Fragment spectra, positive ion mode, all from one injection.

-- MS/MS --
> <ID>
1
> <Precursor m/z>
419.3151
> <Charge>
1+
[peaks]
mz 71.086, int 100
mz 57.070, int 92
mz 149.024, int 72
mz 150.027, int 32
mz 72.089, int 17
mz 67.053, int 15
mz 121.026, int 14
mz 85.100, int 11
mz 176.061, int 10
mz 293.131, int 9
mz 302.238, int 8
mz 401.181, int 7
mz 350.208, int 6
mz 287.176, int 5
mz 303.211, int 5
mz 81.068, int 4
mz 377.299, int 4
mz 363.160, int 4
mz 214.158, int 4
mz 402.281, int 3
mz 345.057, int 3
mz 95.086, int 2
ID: Likely formula C26H42O4 ([M+H]+, ion C26H43O4+). Class: Benzene and substituted derivatives. A better scan would help confirm this. Confidence 0.81. tR 24.0 min.
Fragment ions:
  57.070 C4H9+
  71.086 C5H11+
  85.100 C6H13+
  149.024 C8H5O3+
  303.211 C23H27+

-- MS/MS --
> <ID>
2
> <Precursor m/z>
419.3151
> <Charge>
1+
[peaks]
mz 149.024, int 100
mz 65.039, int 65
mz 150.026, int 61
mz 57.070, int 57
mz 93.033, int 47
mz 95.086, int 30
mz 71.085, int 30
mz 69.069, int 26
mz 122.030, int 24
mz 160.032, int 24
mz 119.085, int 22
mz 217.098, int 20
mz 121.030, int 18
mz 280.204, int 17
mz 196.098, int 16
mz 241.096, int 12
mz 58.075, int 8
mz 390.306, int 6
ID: Likely formula C26H42O4 ([M+H]+, ion C26H43O4+). Class: Benzene and substituted derivatives. Confidence 0.85. tR 24.0 min.
Structure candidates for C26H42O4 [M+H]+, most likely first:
  Diisononyl phthalate, CC(C)CCCCCCOC(=O)c1ccccc1C(=O)OCCCCCCC(C)C, p=0.11
  CC(C)CCCCCCCCOC(=O)c1ccccc1C(=O)OCCCCC(C)C, p=0.06
  Octyl decyl phthalate, CCCCCCCCCCOC(=O)c1ccccc1C(=O)OCCCCCCCC, p=0.05
  bis(4,6-dimethylheptyl) benzene-1,2-dicarboxylate, CC(C)CC(C)CCCOC(=O)c1ccccc1C(=O)OCCCC(C)CC(C)C, p=0.03
  Dinonyl phthalate, CCCCCCCCCOC(=O)c1ccccc1C(=O)OCCCCCCCCC, p=0.03
  other, p=0.72
Fragment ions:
  57.070 C4H9+
  65.039 C5H5+
  71.085 C5H11+
  93.033 C6H5O+
  95.086 C7H11+
  119.085 C9H11+
  149.024 C8H5O3+
  280.204 C17H28O3+•

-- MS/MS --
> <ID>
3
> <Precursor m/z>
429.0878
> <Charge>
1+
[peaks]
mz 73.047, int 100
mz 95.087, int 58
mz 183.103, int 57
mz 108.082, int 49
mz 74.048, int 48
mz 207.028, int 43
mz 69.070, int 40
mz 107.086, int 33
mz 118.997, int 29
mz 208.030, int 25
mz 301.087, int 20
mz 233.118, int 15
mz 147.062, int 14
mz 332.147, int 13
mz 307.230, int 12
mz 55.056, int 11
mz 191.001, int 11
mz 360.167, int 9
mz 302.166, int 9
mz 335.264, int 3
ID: Likely siloxane background ion. A better scan would help confirm this. Confidence 0.93. tR 24.0 min.

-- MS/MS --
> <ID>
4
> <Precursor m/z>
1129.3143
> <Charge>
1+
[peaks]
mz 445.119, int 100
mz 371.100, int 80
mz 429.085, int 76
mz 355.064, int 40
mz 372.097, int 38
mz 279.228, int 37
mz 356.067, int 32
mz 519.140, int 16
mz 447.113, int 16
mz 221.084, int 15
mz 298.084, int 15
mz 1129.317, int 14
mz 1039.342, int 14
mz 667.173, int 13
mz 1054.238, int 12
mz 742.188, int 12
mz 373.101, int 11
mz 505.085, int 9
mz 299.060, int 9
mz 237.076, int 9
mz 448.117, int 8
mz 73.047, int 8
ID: Likely siloxane background ion. A better scan would help confirm this. Confidence 0.93. tR 24.0 min.

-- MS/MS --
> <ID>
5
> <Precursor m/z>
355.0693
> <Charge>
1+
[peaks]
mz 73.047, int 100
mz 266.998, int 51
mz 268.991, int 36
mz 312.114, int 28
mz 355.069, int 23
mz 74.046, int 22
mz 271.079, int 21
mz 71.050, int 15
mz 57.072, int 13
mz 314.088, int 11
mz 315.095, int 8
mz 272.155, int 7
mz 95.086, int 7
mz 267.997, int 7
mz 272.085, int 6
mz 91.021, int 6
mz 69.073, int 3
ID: Likely siloxane background ion. Confidence 0.95. tR 24.0 min.

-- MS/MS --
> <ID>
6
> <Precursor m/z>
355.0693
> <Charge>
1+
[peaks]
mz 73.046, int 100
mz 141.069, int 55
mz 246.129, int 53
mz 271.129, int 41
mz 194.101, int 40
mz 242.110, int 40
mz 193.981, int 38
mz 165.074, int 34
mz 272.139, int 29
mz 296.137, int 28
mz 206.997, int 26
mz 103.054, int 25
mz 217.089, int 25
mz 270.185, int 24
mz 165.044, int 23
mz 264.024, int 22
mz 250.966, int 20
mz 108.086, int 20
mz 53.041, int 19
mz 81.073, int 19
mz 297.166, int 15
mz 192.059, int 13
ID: Likely siloxane background ion. A better scan would help confirm this. Confidence 0.93. tR 24.0 min.

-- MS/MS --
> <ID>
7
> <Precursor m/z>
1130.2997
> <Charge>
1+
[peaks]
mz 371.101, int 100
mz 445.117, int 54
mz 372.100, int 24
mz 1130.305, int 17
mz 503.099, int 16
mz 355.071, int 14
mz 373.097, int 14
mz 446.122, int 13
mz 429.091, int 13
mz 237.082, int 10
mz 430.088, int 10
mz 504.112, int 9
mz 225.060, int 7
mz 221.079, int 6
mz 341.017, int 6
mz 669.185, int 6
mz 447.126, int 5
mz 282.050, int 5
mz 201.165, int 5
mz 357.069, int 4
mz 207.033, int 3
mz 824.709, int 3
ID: Likely siloxane background ion. A better scan would help confirm this. Confidence 0.93. tR 24.0 min.

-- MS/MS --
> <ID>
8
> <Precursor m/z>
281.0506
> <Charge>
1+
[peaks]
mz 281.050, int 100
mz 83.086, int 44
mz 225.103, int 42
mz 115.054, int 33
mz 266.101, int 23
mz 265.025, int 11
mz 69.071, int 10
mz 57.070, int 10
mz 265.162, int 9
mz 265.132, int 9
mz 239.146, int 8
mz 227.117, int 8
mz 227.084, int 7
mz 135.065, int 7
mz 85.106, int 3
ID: Likely siloxane background ion. A better scan would help confirm this. Confidence 0.93. tR 24.0 min.

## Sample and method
Listed for the study as a whole: Tolypocladium inflatum, Tolypocladium geodes, Tolypocladium cylindrosporum, Tolypocladium tundrense
Instrument: 6545 Q-TOF LC/MS
Preparation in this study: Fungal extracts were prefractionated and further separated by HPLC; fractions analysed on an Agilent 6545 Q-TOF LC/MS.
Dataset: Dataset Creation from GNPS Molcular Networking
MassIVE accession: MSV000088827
